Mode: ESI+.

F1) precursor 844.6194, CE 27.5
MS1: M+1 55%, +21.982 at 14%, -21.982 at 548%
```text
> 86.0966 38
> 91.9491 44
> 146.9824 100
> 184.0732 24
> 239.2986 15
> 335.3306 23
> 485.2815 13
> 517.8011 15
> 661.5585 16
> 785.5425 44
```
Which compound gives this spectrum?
Probably PC O-40:5, C48H88NO7P, as [M+Na]+. Estimated probability 0.88. tR 14.3 min.

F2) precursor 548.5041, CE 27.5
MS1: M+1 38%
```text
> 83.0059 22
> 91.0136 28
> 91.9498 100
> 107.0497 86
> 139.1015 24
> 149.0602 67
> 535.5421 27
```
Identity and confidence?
Composition C35H66NO3+; not identified further. A better scan would help confirm this. Much of the strong signal is not assigned to this ion. tR 14.3 min.

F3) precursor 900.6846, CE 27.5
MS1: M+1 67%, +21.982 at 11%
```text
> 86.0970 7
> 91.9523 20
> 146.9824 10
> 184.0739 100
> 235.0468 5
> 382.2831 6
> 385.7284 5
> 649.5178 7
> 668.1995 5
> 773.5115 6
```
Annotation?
Ion C54H95NO7P+, likely [M+H]+ of C54H94NO7P; structure open. Estimated probability 0.76. tR 14.3 min.

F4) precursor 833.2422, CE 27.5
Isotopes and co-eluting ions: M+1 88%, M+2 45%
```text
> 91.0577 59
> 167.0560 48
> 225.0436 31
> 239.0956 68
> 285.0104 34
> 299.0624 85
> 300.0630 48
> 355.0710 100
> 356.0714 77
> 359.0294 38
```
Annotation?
Reads as siloxane background ion. Estimated probability 0.95. tR 14.3 min.

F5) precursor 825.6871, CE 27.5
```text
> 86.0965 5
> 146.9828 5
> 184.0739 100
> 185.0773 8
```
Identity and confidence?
Tentatively the lipid SM 43:3;O2 (C48H93N2O6P, [M+H]+). Estimated probability 0.65. The spectrum may be mixed. tR 14.3 min.

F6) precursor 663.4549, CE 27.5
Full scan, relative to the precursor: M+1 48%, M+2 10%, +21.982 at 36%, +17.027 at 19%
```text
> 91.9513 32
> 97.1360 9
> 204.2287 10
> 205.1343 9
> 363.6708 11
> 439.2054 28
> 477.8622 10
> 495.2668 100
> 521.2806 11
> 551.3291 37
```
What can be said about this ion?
Fragments: 551.3291 C34H48O4P+, 495.2668 C30H40O4P+, 439.2054 C26H32O4P+. Likely Tris(2,4-di-tert-butylphenyl)phosphate, CC(C)(C)c1ccc(OP(=O)(Oc2ccc(C(C)(C)C)cc2C(C)(C)C)Oc2ccc(C(C)(C)C)cc2C(C)(C)C)c(C(C)(C)C)c1 or a close isomer (C42H63O4P, [M+H]+). Estimated probability 0.85. tR 14.3 min.
Ranked candidates for C42H63O4P [M+H]+: Tris(2,4-di-tert-butylphenyl)phosphate, CC(C)(C)c1ccc(OP(=O)(Oc2ccc(C(C)(C)C)cc2C(C)(C)C)Oc2ccc(C(C)(C)C)cc2C(C)(C)C)c(C(C)(C)C)c1 37%; tris(3,5-ditert-butylphenyl) phosphate, CC(C)(C)c1cc(OP(=O)(Oc2cc(C(C)(C)C)cc(C(C)(C)C)c2)Oc2cc(C(C)(C)C)cc(C(C)(C)C)c2)cc(C(C)(C)C)c1 4%; not listed 59%

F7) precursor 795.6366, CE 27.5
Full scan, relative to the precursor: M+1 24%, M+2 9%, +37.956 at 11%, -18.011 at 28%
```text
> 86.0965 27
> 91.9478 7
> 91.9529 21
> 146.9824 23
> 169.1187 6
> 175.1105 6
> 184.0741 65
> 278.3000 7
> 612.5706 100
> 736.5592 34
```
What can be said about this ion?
Probably SM 39:1;O2, C44H89N2O6P, as [M+Na]+. Estimated probability 0.79. tR 14.3 min.

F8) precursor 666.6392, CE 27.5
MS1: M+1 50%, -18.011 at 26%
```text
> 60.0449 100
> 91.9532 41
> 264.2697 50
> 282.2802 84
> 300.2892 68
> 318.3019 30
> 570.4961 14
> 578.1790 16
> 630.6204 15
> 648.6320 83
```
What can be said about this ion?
Ion C42H84NO4+, likely [M+H]+ of C42H83NO4; structure open. Class: Sphingolipids. Estimated probability 0.91. tR 14.3 min.

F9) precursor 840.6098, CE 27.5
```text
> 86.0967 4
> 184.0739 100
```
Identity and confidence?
Ion formula probably C45H88NNaO9P+. Another ion of the same compound would help confirm this. Estimated probability 0.65. The spectrum may be mixed. tR 14.3 min.

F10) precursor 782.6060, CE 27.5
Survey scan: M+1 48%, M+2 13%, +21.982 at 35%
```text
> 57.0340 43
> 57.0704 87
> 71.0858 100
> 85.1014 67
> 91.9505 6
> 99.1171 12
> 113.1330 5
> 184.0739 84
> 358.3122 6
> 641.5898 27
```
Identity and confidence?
Mass differences fit C2H8NO4P to 641.5898. Small ions: 113.1330 C8H17+, 99.1171 C7H15+, 85.1014 C6H13+, 71.0858 C5H11+, 57.0704 C4H9+, 57.0340 C3H5O+. tR 14.4 min.

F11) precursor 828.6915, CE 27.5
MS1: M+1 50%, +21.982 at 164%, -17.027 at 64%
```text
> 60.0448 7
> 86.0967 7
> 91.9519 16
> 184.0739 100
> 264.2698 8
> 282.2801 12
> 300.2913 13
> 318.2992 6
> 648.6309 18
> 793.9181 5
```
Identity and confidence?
Mass differences fit C6H12O6 to 648.6309. Small ions: 86.0967 C5H12N+, 60.0448 C2H6NO+. tR 14.4 min.

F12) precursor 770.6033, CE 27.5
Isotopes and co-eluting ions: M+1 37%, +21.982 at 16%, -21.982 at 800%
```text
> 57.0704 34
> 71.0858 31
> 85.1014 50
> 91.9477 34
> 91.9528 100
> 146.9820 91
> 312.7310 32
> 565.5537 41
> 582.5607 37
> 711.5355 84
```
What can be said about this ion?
Ion formula probably C42H86NNaO7P+. Class: Glycerophospholipids. A better scan would help confirm this. Estimated probability 0.78. tR 14.4 min.

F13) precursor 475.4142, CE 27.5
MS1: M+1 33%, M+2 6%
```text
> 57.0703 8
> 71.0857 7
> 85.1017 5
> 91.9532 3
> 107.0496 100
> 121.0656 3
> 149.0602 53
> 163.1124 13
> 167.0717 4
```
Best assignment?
Likely octadecyl 3-(3-tert-butyl-4-hydroxyphenyl)propanoate, CCCCCCCCCCCCCCCCCCOC(=O)CCc1ccc(O)c(C(C)(C)C)c1 or a close isomer (C31H54O3, [M+H]+). Class: Fatty Acyls. Estimated probability 0.71. tR 14.4 min.
Ranked candidates for C31H54O3 [M+H]+: octadecyl 3-(3-tert-butyl-4-hydroxyphenyl)propanoate, CCCCCCCCCCCCCCCCCCOC(=O)CCc1ccc(O)c(C(C)(C)C)c1 71%; tetradecyl 3-(3,5-ditert-butyl-4-hydroxyphenyl)propanoate, CCCCCCCCCCCCCCOC(=O)CCc1cc(C(C)(C)C)c(O)c(C(C)(C)C)c1 4%; not listed 25%

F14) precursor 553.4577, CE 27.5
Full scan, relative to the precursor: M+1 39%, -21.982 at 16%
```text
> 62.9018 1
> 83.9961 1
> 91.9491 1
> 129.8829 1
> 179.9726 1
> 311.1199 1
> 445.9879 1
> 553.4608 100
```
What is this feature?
Composition C35H62NaO3+; not identified further. Another ion of the same compound would help confirm this. tR 14.4 min.

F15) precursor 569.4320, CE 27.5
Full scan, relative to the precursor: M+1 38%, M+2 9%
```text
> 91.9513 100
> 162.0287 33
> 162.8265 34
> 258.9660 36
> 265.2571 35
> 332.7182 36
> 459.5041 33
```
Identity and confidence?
Composition C35H62KO3+; not identified further. Another ion of the same compound would help confirm this. Much of the strong signal is not assigned to this ion. tR 14.4 min.

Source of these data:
Source: Mus musculus
Acquired on: Thermo Q Exactive Orbitrap
Sample: medium: high-fat diet; treatment: dimethyl fumarate; material: blood plasma; sample source: Plasma; chromatography: Reversed phase; Thermo Acclaim C30 (150 x 2.1mm,3um); diet: HFD
Project: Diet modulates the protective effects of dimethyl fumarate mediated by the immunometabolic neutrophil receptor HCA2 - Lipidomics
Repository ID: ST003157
